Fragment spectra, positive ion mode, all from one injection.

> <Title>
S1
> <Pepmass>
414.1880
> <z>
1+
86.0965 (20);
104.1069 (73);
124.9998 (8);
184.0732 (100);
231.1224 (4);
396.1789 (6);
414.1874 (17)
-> A weak lead: LPC 8:1;O2, C16H32NO9P, [M+H]+. Retention time: 128 s.
Peak formulas, by exact mass: m/z 414.1874 C16H33NO9P+ (precursor) | m/z 396.1789 C16H31NO8P+ (loss of H2O) | m/z 231.1224 C11H19O5+ (loss of C5H14NO4P) | m/z 184.0732 C5H15NO4P+ | m/z 124.9998 C2H6O4P+ | m/z 104.1069 C5H14NO+ | m/z 86.0965 C5H12N+

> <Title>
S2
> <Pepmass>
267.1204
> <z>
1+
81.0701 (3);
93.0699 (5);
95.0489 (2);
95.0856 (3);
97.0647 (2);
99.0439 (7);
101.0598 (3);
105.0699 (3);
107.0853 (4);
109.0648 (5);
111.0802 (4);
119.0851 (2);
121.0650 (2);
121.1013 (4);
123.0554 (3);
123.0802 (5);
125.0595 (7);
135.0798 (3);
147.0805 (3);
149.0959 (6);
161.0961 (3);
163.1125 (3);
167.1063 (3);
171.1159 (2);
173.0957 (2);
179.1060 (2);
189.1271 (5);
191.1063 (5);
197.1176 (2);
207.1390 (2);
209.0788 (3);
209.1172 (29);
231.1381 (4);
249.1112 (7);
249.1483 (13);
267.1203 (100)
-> C12H20NaO5+; most likely C12H20O5 as [M+Na]+. No structure assigned. Retention time: 114 s.
Peak formulas, by exact mass: m/z 267.1203 C12H20NaO5+ (precursor) | m/z 209.1172 C12H17O3+ (loss of H3NaO2) | m/z 209.0788 C9H14NaO4+ (loss of C3H6O) | m/z 197.1176 C11H17O3+ (loss of CH3NaO2) | m/z 191.1063 C12H15O2+ (loss of H5NaO3) | m/z 179.1060 C11H15O2+ (loss of CH5NaO3) | m/z 173.0957 C12H13O+ (loss of H7NaO4) | m/z 167.1063 C10H15O2+ (loss of C2H5NaO3) | m/z 163.1125 C11H15O+ (loss of CH5NaO4) | m/z 161.0961 C11H13O+ (loss of CH7NaO4) | m/z 149.0959 C10H13O+ (loss of C2H7NaO4) | m/z 147.0805 C10H11O+ (loss of C2H9NaO4) | m/z 125.0595 C7H9O2+ (loss of C5H11NaO3) | m/z 121.0650 C8H9O+ (loss of C4H11NaO4) | m/z 119.0851 C9H11+ (loss of C3H9NaO5) | m/z 111.0802 C7H11O+ (loss of C5H9NaO4) | m/z 109.0648 C7H9O+ (loss of C5H11NaO4) | m/z 107.0853 C8H11+ (loss of C4H9NaO5) | m/z 105.0699 C8H9+ (loss of C4H11NaO5) | m/z 101.0598 C5H9O2+ (loss of C7H11NaO3) | m/z 99.0439 C5H7O2+ (loss of C7H13NaO3) | m/z 97.0647 C6H9O+ (loss of C6H11NaO4) | m/z 95.0856 C7H11+ (loss of C5H9NaO5) | m/z 95.0489 C6H7O+ (loss of C6H13NaO4) | m/z 93.0699 C7H9+ (loss of C5H11NaO5) | m/z 81.0701 C6H9+ (loss of C6H11NaO5)

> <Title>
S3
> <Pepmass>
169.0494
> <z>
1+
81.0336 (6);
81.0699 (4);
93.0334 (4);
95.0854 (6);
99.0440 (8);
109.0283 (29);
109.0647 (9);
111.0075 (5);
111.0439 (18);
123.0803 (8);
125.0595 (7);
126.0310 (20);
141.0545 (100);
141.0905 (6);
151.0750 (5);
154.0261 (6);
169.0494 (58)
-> C8H9O4+; most likely C8H8O4 as [M+H]+. No structure assigned. Retention time: 113 s.
Structure candidates for C8H8O4 [M+H]+, most likely first: 2,6-Dimethoxyquinone, COC1=CC(=O)C=C(OC)C1=O (30%) | 2,5-Dimethoxy-1,4-benzoquinone, COC1=CC(=O)C(OC)=CC1=O (17%) | 4,5-dimethoxycyclohexa-3,5-diene-1,2-dione, COC1=CC(=O)C(=O)C=C1OC (9%) | 3,5-dimethoxycyclohexa-3,5-diene-1,2-dione, COC1=CC(=O)C(=O)C(OC)=C1 (5%) | not listed (39%)
Peak formulas, by exact mass: m/z 169.0494 C8H9O4+ (precursor) | m/z 141.0545 C7H9O3+ (loss of CO) | m/z 126.0310 C6H6O3+• | m/z 125.0595 C7H9O2+ (loss of CO2) | m/z 111.0439 C6H7O2+ (loss of C2H2O2) | m/z 111.0075 C5H3O3+ (loss of C3H6O) | m/z 109.0283 C6H5O2+ (loss of C2H4O2) | m/z 99.0440 C5H7O2+ (loss of C3H2O2) | m/z 93.0334 C6H5O+ (loss of C2H4O3) | m/z 81.0699 C6H9+ (loss of C2O4) | m/z 81.0336 C5H5O+ (loss of C3H4O3)

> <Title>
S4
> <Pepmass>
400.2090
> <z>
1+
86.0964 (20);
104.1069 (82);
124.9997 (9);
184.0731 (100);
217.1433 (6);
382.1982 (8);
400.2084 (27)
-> A weak lead: LPC 8:0;O, C16H34NO8P, [M+H]+. Retention time: 129 s.
Peak formulas, by exact mass: m/z 400.2084 C16H35NO8P+ (precursor) | m/z 382.1982 C16H33NO7P+ (loss of H2O) | m/z 217.1433 C11H21O4+ (loss of C5H14NO4P) | m/z 184.0731 C5H15NO4P+ | m/z 124.9997 C2H6O4P+ | m/z 104.1069 C5H14NO+ | m/z 86.0964 C5H12N+

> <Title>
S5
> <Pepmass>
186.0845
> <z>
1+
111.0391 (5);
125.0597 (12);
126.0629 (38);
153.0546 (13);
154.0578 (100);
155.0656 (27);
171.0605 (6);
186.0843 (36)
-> Tentative composition C9H13O4+. What was isolated is the M+1 isotope of that ion. Retention time: 109 s.

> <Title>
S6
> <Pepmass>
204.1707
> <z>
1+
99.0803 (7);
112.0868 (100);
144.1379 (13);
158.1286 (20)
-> Tentative composition C9H22N3O2+. Retention time: 110 s.
Structure candidates for C9H21N3O2 [M+H]+, most likely first: 2-(4,4-diethoxybutyl)guanidine, CCOC(CCCN=C(N)N)OCC (42%) | not listed (58%)
Peak formulas, by exact mass: m/z 158.1286 C7H16N3O+ (loss of C2H6O) | m/z 144.1379 C8H18NO+ (loss of CH4N2O) | m/z 112.0868 C5H10N3+ (loss of C4H12O2) | m/z 99.0803 C6H11O+ (loss of C3H11N3O)

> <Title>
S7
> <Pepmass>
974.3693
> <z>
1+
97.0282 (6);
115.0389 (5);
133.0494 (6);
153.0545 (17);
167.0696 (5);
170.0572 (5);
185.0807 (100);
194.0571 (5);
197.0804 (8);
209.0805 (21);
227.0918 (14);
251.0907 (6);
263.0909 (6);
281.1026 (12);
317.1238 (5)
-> Tentative composition C40H64NO26+. Retention time: 128 s.
Peak formulas, by exact mass: m/z 317.1238 C14H21O8+ | m/z 281.1026 C14H17O6+ | m/z 263.0909 C14H15O5+ | m/z 251.0907 C13H15O5+ | m/z 227.0918 C11H15O5+ | m/z 209.0805 C11H13O4+ | m/z 197.0804 C10H13O4+ | m/z 185.0807 C9H13O4+ | m/z 167.0696 C9H11O3+ | m/z 153.0545 C8H9O3+ | m/z 133.0494 C5H9O4+ | m/z 115.0389 C5H7O3+ | m/z 97.0282 C5H5O2+

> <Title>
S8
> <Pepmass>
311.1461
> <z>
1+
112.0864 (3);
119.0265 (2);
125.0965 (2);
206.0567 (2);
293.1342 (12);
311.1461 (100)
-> Tentative composition C14H24NaO6+. A better scan would help confirm this. Retention time: 108 s.

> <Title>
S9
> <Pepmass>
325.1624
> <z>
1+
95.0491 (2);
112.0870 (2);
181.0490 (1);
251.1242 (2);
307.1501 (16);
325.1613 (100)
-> Tentative composition C15H26NaO6+. Retention time: 109 s.

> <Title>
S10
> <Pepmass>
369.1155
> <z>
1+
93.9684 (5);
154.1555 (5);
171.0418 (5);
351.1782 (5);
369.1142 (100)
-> Tentative composition C15H22NaO9+. A better scan would help confirm this. Retention time: 109 s.

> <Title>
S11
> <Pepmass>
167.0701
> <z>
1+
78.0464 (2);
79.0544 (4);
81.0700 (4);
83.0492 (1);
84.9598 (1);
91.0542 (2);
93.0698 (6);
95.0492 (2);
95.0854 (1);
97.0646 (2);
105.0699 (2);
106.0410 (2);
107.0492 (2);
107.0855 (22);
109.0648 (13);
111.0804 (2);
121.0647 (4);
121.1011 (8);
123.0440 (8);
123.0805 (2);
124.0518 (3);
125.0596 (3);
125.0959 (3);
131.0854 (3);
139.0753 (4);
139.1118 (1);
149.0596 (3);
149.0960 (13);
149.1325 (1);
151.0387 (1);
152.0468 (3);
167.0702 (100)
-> C9H11O3+; most likely C9H10O3 as [M+H]+. No structure assigned. Retention time: 117 s.
Peak formulas, by exact mass: m/z 167.0702 C9H11O3+ (precursor) | m/z 152.0468 C8H8O3+• | m/z 151.0387 C8H7O3+ (loss of CH4) | m/z 149.0596 C9H9O2+ (loss of H2O) | m/z 139.0753 C8H11O2+ (loss of CO) | m/z 125.0596 C7H9O2+ (loss of C2H2O) | m/z 124.0518 C7H8O2+• | m/z 123.0440 C7H7O2+ (loss of C2H4O) | m/z 121.0647 C8H9O+ (loss of CH2O2) | m/z 111.0804 C7H11O+ (loss of C2O2) | m/z 109.0648 C7H9O+ (loss of C2H2O2) | m/z 107.0492 C7H7O+ (loss of C2H4O2) | m/z 105.0699 C8H9+ (loss of CH2O3) | m/z 97.0646 C6H9O+ (loss of C3H2O2) | m/z 95.0854 C7H11+ (loss of C2O3) | m/z 95.0492 C6H7O+ (loss of C3H4O2) | m/z 93.0698 C7H9+ (loss of C2H2O3) | m/z 91.0542 C7H7+ (loss of C2H4O3) | m/z 83.0492 C5H7O+ (loss of C4H4O2) | m/z 81.0700 C6H9+ (loss of C3H2O3) | m/z 79.0544 C6H7+ (loss of C3H4O3) | m/z 78.0464 C6H6+•

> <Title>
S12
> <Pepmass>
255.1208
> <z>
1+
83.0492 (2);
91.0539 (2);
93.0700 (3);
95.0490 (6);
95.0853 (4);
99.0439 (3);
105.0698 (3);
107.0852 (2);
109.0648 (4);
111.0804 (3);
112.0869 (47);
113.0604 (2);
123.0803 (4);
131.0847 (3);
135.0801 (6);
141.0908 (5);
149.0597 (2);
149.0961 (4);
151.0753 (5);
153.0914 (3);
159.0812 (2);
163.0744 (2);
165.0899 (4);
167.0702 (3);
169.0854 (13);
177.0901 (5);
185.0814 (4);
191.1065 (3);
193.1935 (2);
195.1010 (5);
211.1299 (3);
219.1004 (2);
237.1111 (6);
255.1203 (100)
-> Tentative composition C11H20NaO5+. A better scan would help confirm this. Retention time: 119 s.

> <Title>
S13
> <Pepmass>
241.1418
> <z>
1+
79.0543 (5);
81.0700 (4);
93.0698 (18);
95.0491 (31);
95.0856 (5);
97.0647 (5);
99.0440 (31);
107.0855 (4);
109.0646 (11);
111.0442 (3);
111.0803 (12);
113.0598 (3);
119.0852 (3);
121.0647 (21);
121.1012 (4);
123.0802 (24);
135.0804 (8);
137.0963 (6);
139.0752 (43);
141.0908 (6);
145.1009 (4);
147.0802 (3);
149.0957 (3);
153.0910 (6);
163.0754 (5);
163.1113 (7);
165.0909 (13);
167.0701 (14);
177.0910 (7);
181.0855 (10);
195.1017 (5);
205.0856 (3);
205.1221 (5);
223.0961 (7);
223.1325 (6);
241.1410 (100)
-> Small ions: 141.0908 C8H13O2+, 137.0963 C9H13O+, 121.0647 C8H9O+, 119.0852 C9H11+, 113.0598 C6H9O2+, 111.0803 C7H11O+, 111.0442 C6H7O2+, 109.0646 C7H9O+, 107.0855 C8H11+, 99.0440 C5H7O2+, 97.0647 C6H9O+, 95.0856 C7H11+, 95.0491 C6H7O+, 93.0698 C7H9+, 81.0700 C6H9+, 79.0543 C6H7+. Formula: undetermined. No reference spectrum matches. Retention time: 122 s.

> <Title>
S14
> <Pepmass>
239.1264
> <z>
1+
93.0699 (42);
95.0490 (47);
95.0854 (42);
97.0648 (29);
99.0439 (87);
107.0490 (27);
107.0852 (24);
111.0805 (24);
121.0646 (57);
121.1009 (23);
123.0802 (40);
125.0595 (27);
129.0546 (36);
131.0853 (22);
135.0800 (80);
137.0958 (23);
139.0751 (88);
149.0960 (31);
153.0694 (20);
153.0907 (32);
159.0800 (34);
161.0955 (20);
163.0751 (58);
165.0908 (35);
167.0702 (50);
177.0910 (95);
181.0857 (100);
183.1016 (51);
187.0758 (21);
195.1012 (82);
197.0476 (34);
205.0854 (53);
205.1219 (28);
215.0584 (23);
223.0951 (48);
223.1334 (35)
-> C13H19O4+; most likely C13H18O4 as [M+H]+. No structure assigned. Retention time: 111 s.
Peak formulas, by exact mass: m/z 205.0854 C12H13O3+ (loss of CH6O) | m/z 195.1012 C11H15O3+ (loss of C2H4O) | m/z 187.0758 C12H11O2+ (loss of CH8O2) | m/z 183.1016 C10H15O3+ (loss of C3H4O) | m/z 181.0857 C10H13O3+ (loss of C3H6O) | m/z 177.0910 C11H13O2+ (loss of C2H6O2) | m/z 167.0702 C9H11O3+ (loss of C4H8O) | m/z 165.0908 C10H13O2+ (loss of C3H6O2) | m/z 163.0751 C10H11O2+ (loss of C3H8O2) | m/z 161.0955 C11H13O+ (loss of C2H6O3) | m/z 159.0800 C11H11O+ (loss of C2H8O3) | m/z 153.0907 C9H13O2+ (loss of C4H6O2) | m/z 153.0694 C12H9+ (loss of CH10O4) | m/z 149.0960 C10H13O+ (loss of C3H6O3) | m/z 139.0751 C8H11O2+ (loss of C5H8O2) | m/z 137.0958 C9H13O+ (loss of C4H6O3) | m/z 131.0853 C10H11+ (loss of C3H8O4) | m/z 129.0546 C6H9O3+ (loss of C7H10O) | m/z 125.0595 C7H9O2+ (loss of C6H10O2) | m/z 121.0646 C8H9O+ (loss of C5H10O3) | m/z 111.0805 C7H11O+ (loss of C6H8O3) | m/z 107.0852 C8H11+ (loss of C5H8O4) | m/z 107.0490 C7H7O+ (loss of C6H12O3) | m/z 99.0439 C5H7O2+ (loss of C8H12O2) | m/z 97.0648 C6H9O+ (loss of C7H10O3) | m/z 95.0854 C7H11+ (loss of C6H8O4) | m/z 95.0490 C6H7O+ (loss of C7H12O3) | m/z 93.0699 C7H9+ (loss of C6H10O4)

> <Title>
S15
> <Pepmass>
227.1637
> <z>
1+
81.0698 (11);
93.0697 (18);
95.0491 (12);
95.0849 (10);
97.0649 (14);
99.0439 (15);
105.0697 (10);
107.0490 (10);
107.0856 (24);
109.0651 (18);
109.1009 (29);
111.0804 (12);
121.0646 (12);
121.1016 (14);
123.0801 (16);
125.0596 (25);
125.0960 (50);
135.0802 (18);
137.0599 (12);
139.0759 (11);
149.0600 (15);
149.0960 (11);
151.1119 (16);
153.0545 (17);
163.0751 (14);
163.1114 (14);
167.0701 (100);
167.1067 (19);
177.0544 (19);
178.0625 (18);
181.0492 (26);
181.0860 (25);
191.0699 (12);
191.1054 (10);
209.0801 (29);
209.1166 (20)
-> C13H23O3+; most likely C13H22O3 as [M+H]+. No structure assigned. A better scan would help confirm this. Retention time: 116 s.
Peak formulas, by exact mass: m/z 167.1067 C10H15O2+ (loss of C3H8O) | m/z 163.1114 C11H15O+ (loss of C2H8O2) | m/z 151.1119 C10H15O+ (loss of C3H8O2) | m/z 149.0960 C10H13O+ (loss of C3H10O2) | m/z 139.0759 C8H11O2+ (loss of C5H12O) | m/z 125.0596 C7H9O2+ (loss of C6H14O) | m/z 121.0646 C8H9O+ (loss of C5H14O2) | m/z 111.0804 C7H11O+ (loss of C6H12O2) | m/z 109.1009 C8H13+ (loss of C5H10O3) | m/z 109.0651 C7H9O+ (loss of C6H14O2) | m/z 107.0856 C8H11+ (loss of C5H12O3) | m/z 107.0490 C7H7O+ (loss of C6H16O2) | m/z 105.0697 C8H9+ (loss of C5H14O3) | m/z 99.0439 C5H7O2+ (loss of C8H16O) | m/z 97.0649 C6H9O+ (loss of C7H14O2) | m/z 95.0849 C7H11+ (loss of C6H12O3) | m/z 95.0491 C6H7O+ (loss of C7H16O2) | m/z 93.0697 C7H9+ (loss of C6H14O3) | m/z 81.0698 C6H9+ (loss of C7H14O3)

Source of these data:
Source given for the study: Homo sapiens
MS platform: Q Exactive
Setting: house
Material: surface swab
Extract: ethanol
Study: Homechem LCMS data
